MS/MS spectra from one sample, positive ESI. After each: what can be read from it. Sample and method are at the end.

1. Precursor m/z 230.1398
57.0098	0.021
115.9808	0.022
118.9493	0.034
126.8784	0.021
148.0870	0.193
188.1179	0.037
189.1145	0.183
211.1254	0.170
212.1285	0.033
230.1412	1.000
The ion is C12H16N5+. This scan alone may not settle the call. Elutes at 554 s.
Annotated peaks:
m/z 230.1412 C12H16N5+ (precursor)
m/z 189.1145 C10H13N4+ loss of C2H3N
m/z 188.1179 C11H14N3+ loss of CH2N2
m/z 148.0870 C8H10N3+ loss of C4H6N2

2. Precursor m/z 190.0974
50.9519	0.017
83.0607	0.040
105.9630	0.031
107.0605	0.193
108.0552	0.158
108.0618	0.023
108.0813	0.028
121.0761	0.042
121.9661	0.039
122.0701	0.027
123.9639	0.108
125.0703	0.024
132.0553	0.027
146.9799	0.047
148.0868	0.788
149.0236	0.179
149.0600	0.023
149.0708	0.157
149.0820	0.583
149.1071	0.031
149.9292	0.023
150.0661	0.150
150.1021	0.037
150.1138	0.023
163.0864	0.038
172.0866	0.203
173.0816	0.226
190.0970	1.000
Likely formula C10H11N3O ([M+H]+, ion C10H12N3O+). Elutes at 553 s.
Candidates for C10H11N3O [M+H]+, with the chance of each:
Cc1cc(C)n2c(=O)cc(C)nc2n1 (in silico), p=0.10
something else, p=0.90
Annotated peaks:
m/z 190.0970 C10H12N3O+ (precursor)
m/z 172.0866 C10H10N3+ loss of H2O
m/z 163.0864 C9H11N2O+ loss of HCN
m/z 150.0661 C7H8N3O+ loss of C3H4
m/z 149.0708 C8H9N2O+ loss of C2H3N
m/z 148.0868 C8H10N3+ loss of C2H2O
m/z 121.0761 C7H9N2+ loss of C3H3NO
m/z 108.0552 C5H6N3+ loss of C5H6O
m/z 107.0605 C6H7N2+ loss of C4H5NO
m/z 83.0607 C4H7N2+

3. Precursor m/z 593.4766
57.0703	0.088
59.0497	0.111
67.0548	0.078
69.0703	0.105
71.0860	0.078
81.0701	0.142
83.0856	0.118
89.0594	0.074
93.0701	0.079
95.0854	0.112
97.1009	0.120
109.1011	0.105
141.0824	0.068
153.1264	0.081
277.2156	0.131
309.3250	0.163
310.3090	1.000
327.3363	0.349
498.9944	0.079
By mass alone: 109.1011 C8H13+, 97.1009 C7H13+, 95.0854 C7H11+, 93.0701 C7H9+, 89.0594 C4H9O2+, 83.0856 C6H11+, 81.0701 C6H9+, 71.0860 C5H11+, 69.0703 C5H9+, 67.0548 C5H7+, 59.0497 C3H7O+, 57.0703 C4H9+. Elutes at 557 s.

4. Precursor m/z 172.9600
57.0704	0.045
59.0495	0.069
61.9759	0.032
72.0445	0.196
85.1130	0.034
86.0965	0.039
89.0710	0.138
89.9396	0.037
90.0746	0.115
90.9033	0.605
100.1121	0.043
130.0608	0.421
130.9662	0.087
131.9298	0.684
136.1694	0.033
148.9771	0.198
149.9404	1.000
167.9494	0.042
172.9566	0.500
Likely inorganic or metal-containing ion. This scan alone may not settle the call. Elutes at 556 s.

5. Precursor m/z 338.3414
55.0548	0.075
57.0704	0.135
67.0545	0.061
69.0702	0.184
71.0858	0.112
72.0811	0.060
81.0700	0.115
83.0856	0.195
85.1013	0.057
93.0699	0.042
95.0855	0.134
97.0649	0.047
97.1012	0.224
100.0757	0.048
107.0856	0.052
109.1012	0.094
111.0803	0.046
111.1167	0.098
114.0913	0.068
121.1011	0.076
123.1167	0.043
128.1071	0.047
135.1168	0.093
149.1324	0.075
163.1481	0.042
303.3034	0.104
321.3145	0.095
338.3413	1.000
Likely formula C22H43NO ([M+H]+, ion C22H44NO+). Class: Fatty Acyls. Elutes at 561 s.
Annotated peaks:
m/z 338.3413 C22H44NO+ (precursor)
m/z 321.3145 C22H41O+ loss of NH3
m/z 303.3034 C22H39+ loss of H2O + NH3
m/z 163.1481 C12H19+
m/z 149.1324 C11H17+
m/z 135.1168 C10H15+
m/z 128.1071 C7H14NO+
m/z 123.1167 C9H15+
m/z 121.1011 C9H13+
m/z 114.0913 C6H12NO+
m/z 111.1167 C8H15+
m/z 111.0803 C7H11O+
m/z 109.1012 C8H13+
m/z 107.0856 C8H11+
m/z 100.0757 C5H10NO+
m/z 97.1012 C7H13+
m/z 97.0649 C6H9O+
m/z 95.0855 C7H11+
m/z 93.0699 C7H9+
m/z 85.1013 C6H13+
m/z 83.0856 C6H11+
m/z 81.0700 C6H9+
m/z 72.0811 C4H10N+
m/z 71.0858 C5H11+
m/z 69.0702 C5H9+
m/z 67.0545 C5H7+
m/z 57.0704 C4H9+
m/z 55.0548 C4H7+

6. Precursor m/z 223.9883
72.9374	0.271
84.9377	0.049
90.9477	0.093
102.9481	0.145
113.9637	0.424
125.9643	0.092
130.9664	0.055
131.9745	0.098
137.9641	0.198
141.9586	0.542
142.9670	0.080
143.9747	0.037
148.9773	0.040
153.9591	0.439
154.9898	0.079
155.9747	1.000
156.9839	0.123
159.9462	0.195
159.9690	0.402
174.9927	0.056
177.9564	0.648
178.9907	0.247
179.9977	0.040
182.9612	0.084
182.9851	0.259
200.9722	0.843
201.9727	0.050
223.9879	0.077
Likely inorganic or metal-containing ion. Elutes at 555 s.

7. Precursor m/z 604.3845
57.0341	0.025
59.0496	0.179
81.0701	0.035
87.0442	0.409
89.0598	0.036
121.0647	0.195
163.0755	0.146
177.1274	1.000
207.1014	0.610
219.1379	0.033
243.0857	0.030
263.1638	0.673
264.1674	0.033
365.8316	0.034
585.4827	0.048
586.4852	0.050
[M+NH4]+ of C34H50O8, probably Cc1cc(CCC(=O)OCCOCCOCCOC(=O)CCc2cc(C)c(O)c(C(C)(C)C)c2)cc(C(C)(C)C)c1O. Class: Benzene and substituted derivatives. Elutes at 560 s.
Candidates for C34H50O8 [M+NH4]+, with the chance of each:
Cc1cc(CCC(=O)OCCOCCOCCOC(=O)CCc2cc(C)c(O)c(C(C)(C)C)c2)cc(C(C)(C)C)c1O, p=0.84
something else, p=0.16
Annotated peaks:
m/z 263.1638 C16H23O3+ from *CCOC(=O)CCc1cc(C)c(O)c(C(C)(C)C)c1
m/z 207.1014 C12H15O3+
m/z 177.1274 C12H17O+ from *Cc1cc(C)c(O)c(C(C)(C)C)c1
m/z 163.0755 C10H11O2+
m/z 121.0647 C8H9O+
m/z 87.0442 C4H7O2+
m/z 59.0496 C3H7O+

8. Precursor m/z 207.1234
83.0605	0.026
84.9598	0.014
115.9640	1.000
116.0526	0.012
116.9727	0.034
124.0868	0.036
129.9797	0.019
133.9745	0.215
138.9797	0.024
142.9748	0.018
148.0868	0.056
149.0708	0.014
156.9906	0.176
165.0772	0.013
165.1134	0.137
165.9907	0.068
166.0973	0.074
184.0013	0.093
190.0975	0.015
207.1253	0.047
Best ion formula, uncertain: C10H15N4O+. This ion alone may not settle the call. Some main peaks are unassigned, so the spectrum may be mixed. Elutes at 559 s.

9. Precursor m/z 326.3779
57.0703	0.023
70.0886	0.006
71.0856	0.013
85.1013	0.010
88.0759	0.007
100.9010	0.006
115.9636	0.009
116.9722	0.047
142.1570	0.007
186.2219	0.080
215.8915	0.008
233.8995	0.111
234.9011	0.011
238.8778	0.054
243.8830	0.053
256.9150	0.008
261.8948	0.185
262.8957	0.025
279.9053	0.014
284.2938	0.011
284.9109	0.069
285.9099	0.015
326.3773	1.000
Best ion formula, uncertain: C22H48N+. Elutes at 556 s.

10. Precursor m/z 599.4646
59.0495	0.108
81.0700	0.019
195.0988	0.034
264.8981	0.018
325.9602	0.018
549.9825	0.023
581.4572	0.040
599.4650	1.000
By mass alone: 81.0700 C6H9+, 59.0495 C3H7O+. Elutes at 557 s.

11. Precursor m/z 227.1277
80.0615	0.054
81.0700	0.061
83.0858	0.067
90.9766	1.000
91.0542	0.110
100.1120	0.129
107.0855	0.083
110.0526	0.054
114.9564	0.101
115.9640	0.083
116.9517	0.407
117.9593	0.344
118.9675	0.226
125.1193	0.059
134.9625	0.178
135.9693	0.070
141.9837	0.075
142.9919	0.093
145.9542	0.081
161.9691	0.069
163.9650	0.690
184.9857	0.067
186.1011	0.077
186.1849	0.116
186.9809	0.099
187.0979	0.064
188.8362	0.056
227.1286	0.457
Best ion formula, uncertain: C12H19O4+. Possibly formed in the source. Some main peaks are unassigned, so the spectrum may be mixed. Elutes at 553 s.

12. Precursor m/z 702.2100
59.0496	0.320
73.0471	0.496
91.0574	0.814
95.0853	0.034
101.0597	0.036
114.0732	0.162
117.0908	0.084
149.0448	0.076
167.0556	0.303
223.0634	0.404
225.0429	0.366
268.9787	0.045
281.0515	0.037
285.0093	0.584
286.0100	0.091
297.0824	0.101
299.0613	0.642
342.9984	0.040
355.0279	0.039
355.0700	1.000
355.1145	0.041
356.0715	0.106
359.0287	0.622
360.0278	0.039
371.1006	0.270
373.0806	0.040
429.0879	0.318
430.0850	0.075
Likely siloxane background ion. Elutes at 560 s.

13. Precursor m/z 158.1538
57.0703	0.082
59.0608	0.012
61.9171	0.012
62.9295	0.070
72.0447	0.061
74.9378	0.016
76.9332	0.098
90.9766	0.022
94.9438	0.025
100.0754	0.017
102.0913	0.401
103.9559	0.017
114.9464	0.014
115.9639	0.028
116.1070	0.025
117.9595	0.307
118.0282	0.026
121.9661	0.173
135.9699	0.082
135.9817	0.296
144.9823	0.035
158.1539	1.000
Likely formula C9H19NO ([M+H]+, ion C9H20NO+). Elutes at 559 s.

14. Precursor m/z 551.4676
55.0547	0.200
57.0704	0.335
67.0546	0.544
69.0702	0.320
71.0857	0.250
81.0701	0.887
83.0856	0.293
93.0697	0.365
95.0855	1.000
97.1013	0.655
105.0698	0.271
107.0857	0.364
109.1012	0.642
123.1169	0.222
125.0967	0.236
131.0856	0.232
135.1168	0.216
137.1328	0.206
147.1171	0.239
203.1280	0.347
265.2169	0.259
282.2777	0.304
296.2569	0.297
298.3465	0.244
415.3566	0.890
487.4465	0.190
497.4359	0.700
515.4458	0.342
Neutral losses: 2 H2O to 515.4458, 3 H2O to 497.4359. Formula candidates: C34H63O5+, score 0.60. Assuming C34H63O5+: main product ions: 515.4458 C34H59O3+, 497.4359 C34H57O2+, 265.2169 C17H29O2+, 203.1280 C10H19O4+, 147.1171 C11H15+, 137.1328 C10H17+, 135.1168 C10H15+, 131.0856 C10H11+, 125.0967 C8H13O+, 123.1169 C9H15+, 109.1012 C8H13+, 107.0857 C8H11+, 105.0698 C8H9+, 97.1013 C7H13+, 95.0855 C7H11+, 93.0697 C7H9+, 83.0856 C6H11+, 81.0701 C6H9+, 71.0857 C5H11+, 69.0702 C5H9+, 67.0546 C5H7+, 57.0704 C4H9+, 55.0547 C4H7+. Elutes at 555 s.

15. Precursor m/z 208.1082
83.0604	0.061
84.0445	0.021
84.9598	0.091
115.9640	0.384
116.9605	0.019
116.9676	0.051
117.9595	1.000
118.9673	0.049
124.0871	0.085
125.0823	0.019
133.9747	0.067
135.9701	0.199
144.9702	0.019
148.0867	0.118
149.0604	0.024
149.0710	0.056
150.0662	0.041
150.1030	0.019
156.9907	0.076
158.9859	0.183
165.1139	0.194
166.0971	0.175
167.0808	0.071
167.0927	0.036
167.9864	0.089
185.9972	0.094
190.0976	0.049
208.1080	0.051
Best ion formula, uncertain: C10H14N3O2+. This ion alone may not settle the call. Some main peaks are unassigned, so the spectrum may be mixed. Elutes at 559 s.

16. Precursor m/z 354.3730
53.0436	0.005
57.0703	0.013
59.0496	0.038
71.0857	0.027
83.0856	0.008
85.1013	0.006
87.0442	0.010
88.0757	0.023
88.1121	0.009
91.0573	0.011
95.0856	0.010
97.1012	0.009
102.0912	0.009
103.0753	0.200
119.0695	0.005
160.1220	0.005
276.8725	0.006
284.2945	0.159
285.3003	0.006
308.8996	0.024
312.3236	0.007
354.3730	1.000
The ion is C23H48NO+. Elutes at 560 s.
Annotated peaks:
m/z 354.3730 C23H48NO+ (precursor)
m/z 284.2945 C18H38NO+ loss of C5H10
m/z 102.0912 C5H12NO+
m/z 97.1012 C7H13+
m/z 95.0856 C7H11+
m/z 88.1121 C5H14N+
m/z 88.0757 C4H10NO+
m/z 71.0857 C5H11+
m/z 59.0496 C3H7O+
m/z 57.0703 C4H9+

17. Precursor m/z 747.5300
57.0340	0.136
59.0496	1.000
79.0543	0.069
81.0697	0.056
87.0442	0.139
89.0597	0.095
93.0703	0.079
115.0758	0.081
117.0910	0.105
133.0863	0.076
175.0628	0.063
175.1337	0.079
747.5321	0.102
By mass alone: 133.0863 C6H13O3+, 117.0910 C6H13O2+, 115.0758 C6H11O2+, 93.0703 C7H9+, 89.0597 C4H9O2+, 87.0442 C4H7O2+, 81.0697 C6H9+, 79.0543 C6H7+, 59.0496 C3H7O+, 57.0340 C3H5O+. Formula candidates: C46H71N2O6+, score 0.19. Elutes at 562 s.

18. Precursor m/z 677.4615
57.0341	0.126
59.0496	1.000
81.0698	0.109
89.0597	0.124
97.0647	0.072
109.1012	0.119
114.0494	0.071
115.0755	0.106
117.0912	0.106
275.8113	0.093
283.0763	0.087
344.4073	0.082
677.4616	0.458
Likely formula C37H66O9 ([M+Na]+, ion C37H66NaO9+). This scan alone may not settle the call. Elutes at 555 s.
Annotated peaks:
m/z 677.4616 C37H66NaO9+ (precursor)
m/z 117.0912 C6H13O2+
m/z 115.0755 C6H11O2+
m/z 109.1012 C8H13+
m/z 97.0647 C6H9O+
m/z 81.0698 C6H9+
m/z 59.0496 C3H7O+
m/z 57.0341 C3H5O+

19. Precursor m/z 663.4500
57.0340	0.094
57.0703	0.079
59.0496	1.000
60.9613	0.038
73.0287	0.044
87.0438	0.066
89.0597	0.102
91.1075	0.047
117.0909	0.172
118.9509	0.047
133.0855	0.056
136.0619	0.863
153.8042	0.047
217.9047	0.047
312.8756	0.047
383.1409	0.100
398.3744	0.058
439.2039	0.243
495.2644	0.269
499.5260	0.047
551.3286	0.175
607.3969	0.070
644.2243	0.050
By mass alone: 136.0619 C5H6N5+, 117.0909 C6H13O2+, 89.0597 C4H9O2+, 87.0438 C4H7O2+, 59.0496 C3H7O+, 57.0703 C4H9+, 57.0340 C3H5O+. Elutes at 561 s.

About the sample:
Source: Mus musculus
Acquired on: Q Exactive
This injection: material: serum; treatment: control (no sleep deprivation); extract: methanol-water (4:1); health: healthy; strain: C57BL/6N; method: C18 reverse phase, positive mode, Q Exactive
Data set: ONR Primary - plasma
Repository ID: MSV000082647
